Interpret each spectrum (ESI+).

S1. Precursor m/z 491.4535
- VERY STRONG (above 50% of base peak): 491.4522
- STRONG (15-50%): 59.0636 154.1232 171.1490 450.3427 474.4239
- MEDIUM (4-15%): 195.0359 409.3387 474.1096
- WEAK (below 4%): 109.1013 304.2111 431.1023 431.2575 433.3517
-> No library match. Formula: undetermined. By mass alone: 154.1232 C9H16NO+, 109.1013 C8H13+. Retention time: 4.1 min.

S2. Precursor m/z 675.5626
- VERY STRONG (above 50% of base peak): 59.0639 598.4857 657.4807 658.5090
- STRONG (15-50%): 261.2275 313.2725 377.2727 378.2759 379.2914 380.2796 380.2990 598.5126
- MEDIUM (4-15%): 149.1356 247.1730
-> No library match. Formula: undetermined. Retention time: 7.3 min.

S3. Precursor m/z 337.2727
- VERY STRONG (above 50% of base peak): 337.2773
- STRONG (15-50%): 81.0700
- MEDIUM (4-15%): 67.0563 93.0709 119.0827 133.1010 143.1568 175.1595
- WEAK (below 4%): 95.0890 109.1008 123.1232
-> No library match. Formula: undetermined. By mass alone: 133.1010 C10H13+, 109.1008 C8H13+, 93.0709 C7H9+, 81.0700 C6H9+. Retention time: 5.7 min.

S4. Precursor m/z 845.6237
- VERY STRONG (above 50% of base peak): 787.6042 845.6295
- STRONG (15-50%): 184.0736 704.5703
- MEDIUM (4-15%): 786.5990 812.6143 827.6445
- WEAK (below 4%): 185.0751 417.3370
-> Tentatively the lipid PC O-40:5 (C48H88NO7P, [M+Na]+). What was isolated is the M+1 isotope of that ion. Estimated probability 0.57. Retention time: 6.9 min.

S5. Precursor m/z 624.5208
- VERY STRONG (above 50% of base peak): 624.5178 [precursor]
- STRONG (15-50%): 313.2762 [C22H35N+•] 467.3748 [C28H51O5+] 507.4012 589.4841 [C37H65O5+ (loss of H2O + NH3)]
- MEDIUM (4-15%): 149.1274 311.2588 [C19H35O3+] 337.2713 339.2903 [C21H39O3+] 351.2539 [C21H35O4+] 484.4034 524.4306 [C31H58NO5+] 606.5150 607.4966 [C37H67O6+ (loss of NH3)]
-> Tentative composition C37H70NO6+. This scan alone may not settle the call. Estimated probability 0.88. Retention time: 5.7 min.

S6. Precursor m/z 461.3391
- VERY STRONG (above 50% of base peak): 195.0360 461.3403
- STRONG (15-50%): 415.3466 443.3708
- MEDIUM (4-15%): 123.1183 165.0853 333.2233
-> Tentative composition C30H46NaO2+. Another ion of the same compound would help confirm this. Retention time: 3.3 min.

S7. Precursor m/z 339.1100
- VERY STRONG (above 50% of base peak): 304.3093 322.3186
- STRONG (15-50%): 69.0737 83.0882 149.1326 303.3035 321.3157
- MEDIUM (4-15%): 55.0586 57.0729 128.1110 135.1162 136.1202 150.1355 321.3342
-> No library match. Formula: undetermined. By mass alone: 149.1326 C11H17+, 135.1162 C10H15+. Retention time: 4.5 min.

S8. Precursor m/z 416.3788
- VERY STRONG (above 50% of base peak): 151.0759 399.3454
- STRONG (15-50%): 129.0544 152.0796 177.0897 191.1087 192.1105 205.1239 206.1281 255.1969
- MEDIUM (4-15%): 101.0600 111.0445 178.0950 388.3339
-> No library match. Formula: undetermined. By mass alone: 111.0445 C6H7O2+, 101.0600 C5H9O2+. Retention time: 5.0 min.

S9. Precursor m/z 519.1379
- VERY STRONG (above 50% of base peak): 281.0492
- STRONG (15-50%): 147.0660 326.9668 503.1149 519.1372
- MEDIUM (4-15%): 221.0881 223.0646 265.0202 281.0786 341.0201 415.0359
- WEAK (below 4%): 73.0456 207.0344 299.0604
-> Reads as siloxane background ion. Estimated probability 0.95. Retention time: 3.0 min.

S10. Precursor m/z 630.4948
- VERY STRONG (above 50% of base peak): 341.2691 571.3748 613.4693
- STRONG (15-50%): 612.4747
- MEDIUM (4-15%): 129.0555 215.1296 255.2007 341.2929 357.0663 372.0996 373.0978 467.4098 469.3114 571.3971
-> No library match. Formula: undetermined. Precursor loses NH3 to 613.4693. By mass alone: 129.0555 C6H9O3+. Retention time: 5.1 min.

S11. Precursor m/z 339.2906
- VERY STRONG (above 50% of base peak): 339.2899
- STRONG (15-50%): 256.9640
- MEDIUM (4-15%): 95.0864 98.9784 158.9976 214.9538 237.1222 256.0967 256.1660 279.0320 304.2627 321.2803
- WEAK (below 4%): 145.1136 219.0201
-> Tentative composition C21H39O3+. Possibly formed in the source. Retention time: 1.8 min.

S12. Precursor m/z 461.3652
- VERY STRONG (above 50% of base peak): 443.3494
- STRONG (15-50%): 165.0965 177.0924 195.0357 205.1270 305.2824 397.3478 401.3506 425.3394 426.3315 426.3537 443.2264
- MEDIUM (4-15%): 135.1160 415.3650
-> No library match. Formula: undetermined. Retention time: 2.9 min.

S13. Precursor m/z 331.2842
- VERY STRONG (above 50% of base peak): 313.2753 [C19H37O3+ (loss of H2O)]
- STRONG (15-50%): 239.2357 257.2486 [C16H33O2+ (loss of C3H6O2)] 273.0145 331.2827 [precursor]
- MEDIUM (4-15%): 85.1052 91.0553 [C7H7+] 95.0856 [C7H11+] 116.9684 149.0220 191.1776 255.0143 271.2182 314.1682
-> Ion C19H39O4+, likely [M+H]+ of C19H38O4; structure open. Estimated probability 0.81. Retention time: 2.7 min.

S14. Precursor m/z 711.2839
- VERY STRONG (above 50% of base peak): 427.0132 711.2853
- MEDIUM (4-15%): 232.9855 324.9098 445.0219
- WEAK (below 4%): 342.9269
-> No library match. Formula candidates: C27H52O19P+ 0.35. Retention time: 3.2 min.

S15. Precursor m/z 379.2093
- VERY STRONG (above 50% of base peak): 149.0239 [C8H5O3+]
- STRONG (15-50%): 143.1561 379.2135 [precursor]
- MEDIUM (4-15%): 57.0727 101.0623 195.0356 211.0544 232.9944 249.0762 [C13H13O5+] 261.1434 319.1756 319.1895 [C19H27O4+ (loss of C2H4O2)] 361.3062 361.3223
-> Ion C21H31O6+, likely [M+H]+ of C21H30O6; structure open. Class: Benzene and substituted derivatives. This scan alone may not settle the call. Estimated probability 0.84. Retention time: 1.5 min.

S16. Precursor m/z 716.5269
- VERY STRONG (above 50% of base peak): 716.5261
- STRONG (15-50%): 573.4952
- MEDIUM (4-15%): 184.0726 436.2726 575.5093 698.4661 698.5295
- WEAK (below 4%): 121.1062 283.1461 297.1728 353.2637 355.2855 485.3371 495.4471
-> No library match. Formula: undetermined. Precursor loses C2H8NO4P to 575.5093. Retention time: 5.4 min.

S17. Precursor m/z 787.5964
- VERY STRONG (above 50% of base peak): 443.2685 [C22H40N2O5P+]
- STRONG (15-50%): 309.2101 727.5368 [C40H76N2O7P+ (loss of C3H8O)]
- MEDIUM (4-15%): 383.2478 401.2575 635.4899 653.5040
- WEAK (below 4%): 327.2197 769.5090
-> Tentatively the lipid PE 38:3 (C43H80NO8P, [M+NH4]+). Estimated probability 0.60. Retention time: 3.2 min.

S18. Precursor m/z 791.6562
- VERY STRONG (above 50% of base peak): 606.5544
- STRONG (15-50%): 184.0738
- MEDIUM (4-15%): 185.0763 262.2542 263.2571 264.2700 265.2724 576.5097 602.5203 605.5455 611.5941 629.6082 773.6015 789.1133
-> Tentative composition C48H88NO7+. What was isolated is the M+1 isotope of that ion. Retention time: 7.5 min.

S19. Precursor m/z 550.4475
- VERY STRONG (above 50% of base peak): 229.1798 [C13H25O3+] 550.4507 [precursor]
- STRONG (15-50%): 283.2267 [C17H31O3+] 287.2391 337.2754 [C21H37O3+] 515.3991 533.4250
- MEDIUM (4-15%): 121.1008 [C9H13+] 131.0850 [C10H11+] 171.1041 [C12H13N+•] 203.1790 [C15H23+] 259.2412 [C19H31+] 279.2276 515.4213
-> Tentative composition C33H60NO5+. Retention time: 5.6 min.

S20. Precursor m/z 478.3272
- VERY STRONG (above 50% of base peak): 337.2729 [C21H37O3+] 478.3300 [precursor]
- STRONG (15-50%): 425.3373
- MEDIUM (4-15%): 395.2325 442.3686 460.2777 460.2925 460.3545 476.7845
- WEAK (below 4%): 104.1082 263.2043 263.2379 306.2838 443.3581
-> Tentatively the lipid LPC 16:0 (C24H50NO7P, [M+H-H2O]+). This scan alone may not settle the call. Estimated probability 0.54. Retention time: 1.5 min.

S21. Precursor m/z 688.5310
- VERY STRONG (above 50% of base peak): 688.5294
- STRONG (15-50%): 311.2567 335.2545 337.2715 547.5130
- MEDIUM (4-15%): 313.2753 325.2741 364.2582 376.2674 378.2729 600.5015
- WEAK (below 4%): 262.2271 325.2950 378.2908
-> Tentative composition C38H75NO7P+. This scan alone may not settle the call. Retention time: 6.9 min.

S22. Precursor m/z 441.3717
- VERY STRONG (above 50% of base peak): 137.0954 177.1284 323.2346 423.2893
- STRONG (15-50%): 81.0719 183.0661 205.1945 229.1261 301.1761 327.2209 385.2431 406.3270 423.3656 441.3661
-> Tentative composition C30H49O2+. Retention time: 3.1 min.

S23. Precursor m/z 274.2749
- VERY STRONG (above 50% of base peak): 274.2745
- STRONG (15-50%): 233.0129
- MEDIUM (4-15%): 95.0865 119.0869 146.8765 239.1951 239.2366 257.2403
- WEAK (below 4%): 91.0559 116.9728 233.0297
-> Tentative composition C16H36NO2+. This scan alone may not settle the call. Retention time: 2.2 min.

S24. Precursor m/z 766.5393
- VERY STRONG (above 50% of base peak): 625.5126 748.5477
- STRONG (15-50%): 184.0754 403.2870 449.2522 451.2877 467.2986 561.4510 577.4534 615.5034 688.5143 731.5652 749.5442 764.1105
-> Tentative composition C43H77NO8P+. Retention time: 5.0 min.

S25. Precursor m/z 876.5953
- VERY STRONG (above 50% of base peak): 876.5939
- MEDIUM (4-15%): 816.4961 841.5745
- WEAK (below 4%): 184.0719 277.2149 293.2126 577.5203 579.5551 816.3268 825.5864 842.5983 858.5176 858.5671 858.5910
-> Tentative composition C46H87NO12P+. Retention time: 3.8 min.

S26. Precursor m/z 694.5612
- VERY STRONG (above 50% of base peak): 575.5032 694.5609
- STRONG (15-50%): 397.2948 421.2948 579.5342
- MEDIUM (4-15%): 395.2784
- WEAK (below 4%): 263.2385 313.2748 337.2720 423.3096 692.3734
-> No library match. Formula candidates: C41H76NO7+ 0.89. If right, neutral C41H75NO7, [M+H]+. Under C41H76NO7+: assigned ions: 579.5342 C37H71O4+, 575.5032 C37H67O4+, 421.2948 C25H41O5+, 397.2948 C23H41O5+, 395.2784 C23H39O5+. Retention time: 7.5 min.

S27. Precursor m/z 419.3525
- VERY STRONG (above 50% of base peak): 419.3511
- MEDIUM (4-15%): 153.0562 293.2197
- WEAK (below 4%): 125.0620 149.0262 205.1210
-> Tentative composition C27H47O3+. Possibly formed in the source. Retention time: 5.7 min.

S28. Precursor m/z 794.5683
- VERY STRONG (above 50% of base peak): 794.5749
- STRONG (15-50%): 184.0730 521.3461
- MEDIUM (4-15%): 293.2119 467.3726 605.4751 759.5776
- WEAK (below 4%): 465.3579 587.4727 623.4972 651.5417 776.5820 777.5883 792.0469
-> The ion is C45H81NO8P+. Retention time: 6.0 min.

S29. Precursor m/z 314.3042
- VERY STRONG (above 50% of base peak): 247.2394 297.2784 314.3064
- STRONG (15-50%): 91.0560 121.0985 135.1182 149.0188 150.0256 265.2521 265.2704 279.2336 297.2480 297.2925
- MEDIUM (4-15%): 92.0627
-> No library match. Formula: undetermined. Precursor loses NH3 to 297.2784. Retention time: 4.8 min.

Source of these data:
Species named by the depositors: Homo sapiens/Rattus norvegicus
Method: QTOF positive mode
Project: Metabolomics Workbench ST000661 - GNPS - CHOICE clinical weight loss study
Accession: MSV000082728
